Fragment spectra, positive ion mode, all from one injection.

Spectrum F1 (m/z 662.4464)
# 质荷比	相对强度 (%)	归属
85.1016	46	C6H13+
87.0454	29
89.0601	100	C4H9O2+
117.0562	10
121.0648	41	C8H9O+
131.0720	12
133.0859	71	C6H13O3+
135.0821	10
147.0803	22	C10H11O+
149.0979	14
161.0828	6
163.1138	11
165.0909	28	C10H13O2+
177.1125	22	C8H17O4+
191.1094	6
205.1069	30	C9H17O5+
209.1169	13	C12H17O3+
247.2053	47	C17H27O+
248.2088	11
249.1375	7
273.2250	6
291.2314	70	C19H31O2+
292.2342	15
335.2576	15	C21H35O3+
343.2220	13
491.2826	9
617.4257	17	C33H61O10+ loss of CH3NO
662.4460	85	C34H64NO11+ (precursor)
Result: [M+NH4]+ of C34H60O11; best candidate, uncertain: CCCCCCCCCc1ccc(OCCOCCOCCOCCOCCOCCOCCOCCOCCC(=O)O)cc1. Confidence 0.56. Retention time: 335 s.
Ranked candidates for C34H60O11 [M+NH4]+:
56% CCCCCCCCCc1ccc(OCCOCCOCCOCCOCCOCCOCCOCCOCCC(=O)O)cc1
5% CCCCCCCCCc1ccc(OCCOCCOCCOCCOCCOCCOCCOCCOCC(=O)OC)cc1
3% CCCCCCCCc1ccc(OCCOCCOCCOCCOCCOCCOCCOCCOCCOCC=O)cc1
36% other

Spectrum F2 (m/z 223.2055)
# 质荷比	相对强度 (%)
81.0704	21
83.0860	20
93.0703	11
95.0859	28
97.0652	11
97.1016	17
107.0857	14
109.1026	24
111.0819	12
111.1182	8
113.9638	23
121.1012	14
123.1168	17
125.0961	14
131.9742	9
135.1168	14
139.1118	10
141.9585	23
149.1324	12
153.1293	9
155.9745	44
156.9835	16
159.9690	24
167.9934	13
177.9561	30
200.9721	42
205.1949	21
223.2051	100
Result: Ion C15H27O+, likely [M+H]+ of C15H26O; structure open. Retention time: 333 s.

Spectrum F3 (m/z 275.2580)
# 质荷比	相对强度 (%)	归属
85.1017	34	C6H13+ loss of C10H22O3
86.1049	2
89.0601	100
90.0634	5
95.0859	3
97.1015	2
99.1171	2
107.0705	87	C4H11O3+ loss of C12H24
108.0738	5
109.1013	3
123.1167	2
135.1165	2
149.1324	2
231.2104	6
257.2255	2
259.2052	3
Result: [M+H]+ of C16H34O3; probably 2-(2-dodecoxyethoxy)ethanol, CCCCCCCCCCCCOCCOCCO or a near isomer. Confidence 0.74. Retention time: 334 s.
Ranked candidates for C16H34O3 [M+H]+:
74% 2-(2-dodecoxyethoxy)ethanol, CCCCCCCCCCCCOCCOCCO
26% other

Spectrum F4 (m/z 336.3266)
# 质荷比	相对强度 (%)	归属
81.0704	74	C6H9+
83.0860	52	C6H11+
85.1016	26	C6H13+
89.0601	100
93.0703	18	C7H9+
95.0859	87	C7H11+
97.1015	48	C7H13+
100.0760	14	C5H10NO+
107.0857	20	C8H11+
109.1014	60	C8H13+
111.1170	20	C8H15+
114.0915	16	C6H12NO+
119.0855	15	C9H11+
121.1012	29	C9H13+
123.1168	30	C9H15+
133.0860	28
133.1012	22	C10H13+
135.1167	25	C10H15+
137.1323	14	C10H17+ loss of C12H25NO
147.1166	18	C11H15+ loss of C11H27NO
149.1323	16	C11H17+ loss of C11H25NO
151.0963	78
161.1322	17	C12H17+ loss of C10H25NO
297.2394	31
301.2882	35	C22H37+ loss of H2O + NH3
319.3005	57	C22H39O+ loss of NH3
320.3038	17
336.3256	30	C22H42NO+ (precursor)
Result: Tentative composition C22H42NO+. Confidence 0.87. Retention time: 334 s.

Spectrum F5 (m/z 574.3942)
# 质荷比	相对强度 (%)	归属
85.1016	38	C6H13+
87.0445	16	C4H7O2+
89.0601	100	C4H9O2+
93.0712	6
117.0560	6
121.0648	55	C8H9O+
133.0858	78	C6H13O3+
135.0820	6
147.0802	17	C10H11O+
149.0980	9
163.1117	7	C11H15O+
165.0908	38	C10H13O2+
166.0961	6
177.1120	24	C8H17O4+
191.1090	5
205.1068	14	C9H17O5+
209.1168	19	C12H17O3+
247.2052	39	C17H27O+
248.2091	9
291.2312	49	C19H31O2+
292.2349	10
335.2578	10	C21H35O3+
403.2316	43	C20H35O8+ loss of C10H21NO
404.2359	9
447.3461	7	C28H47O4+ loss of C2H9NO5
529.3726	26	C29H53O8+ loss of CH3NO
530.3762	11
574.3951	60	C30H56NO9+ (precursor)
Result: [M+NH4]+ of C30H52O9; a weak lead is CCCCCCCCCc1ccc(OCCOCCOCCOCCOCCOCCOCCC(=O)O)cc1 or something close to it. Confidence 0.51. Retention time: 336 s.
Ranked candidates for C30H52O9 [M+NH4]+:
29% CCCCCCCCCc1ccc(OCCOCCOCCOCCOCCOCCOCCC(=O)O)cc1
4% CCCCCCCCCc1ccc(OCCOCCOCCOCCOCCOCCOCCOC=O)cc1 (in silico)
67% other

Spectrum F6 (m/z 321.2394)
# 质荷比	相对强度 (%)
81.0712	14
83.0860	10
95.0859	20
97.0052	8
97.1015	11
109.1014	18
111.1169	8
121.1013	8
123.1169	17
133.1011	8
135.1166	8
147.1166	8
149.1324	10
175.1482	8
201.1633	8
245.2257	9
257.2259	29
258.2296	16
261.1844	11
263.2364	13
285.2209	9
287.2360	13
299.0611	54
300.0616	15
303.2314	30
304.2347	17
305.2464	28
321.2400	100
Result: Tentative composition C18H34NaO3+. A better scan would help confirm this. Retention time: 336 s.

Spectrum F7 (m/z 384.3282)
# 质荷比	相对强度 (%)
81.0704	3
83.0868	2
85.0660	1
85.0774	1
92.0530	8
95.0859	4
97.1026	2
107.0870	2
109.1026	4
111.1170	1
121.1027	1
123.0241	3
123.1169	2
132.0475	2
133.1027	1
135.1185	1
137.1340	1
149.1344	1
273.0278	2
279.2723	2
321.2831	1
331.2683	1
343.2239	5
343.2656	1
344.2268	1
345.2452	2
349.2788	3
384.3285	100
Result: Small ions: 123.1169 C9H15+, 111.1170 C8H15+, 95.0859 C7H11+, 81.0704 C6H9+. Retention time: 336 s.

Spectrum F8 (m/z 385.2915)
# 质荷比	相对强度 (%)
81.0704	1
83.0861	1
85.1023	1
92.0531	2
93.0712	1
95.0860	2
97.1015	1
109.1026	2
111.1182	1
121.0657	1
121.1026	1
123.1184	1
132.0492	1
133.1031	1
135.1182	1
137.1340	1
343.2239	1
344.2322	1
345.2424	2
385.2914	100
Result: The ion is C20H42NaO5+. This ion alone may not settle the call. Retention time: 333 s.

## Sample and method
Acquired on: Q Exactive
Study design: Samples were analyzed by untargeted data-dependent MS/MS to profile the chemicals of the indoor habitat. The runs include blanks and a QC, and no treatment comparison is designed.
Sample metadata: run type: blank
Dataset: MS Human Habitat Group 4
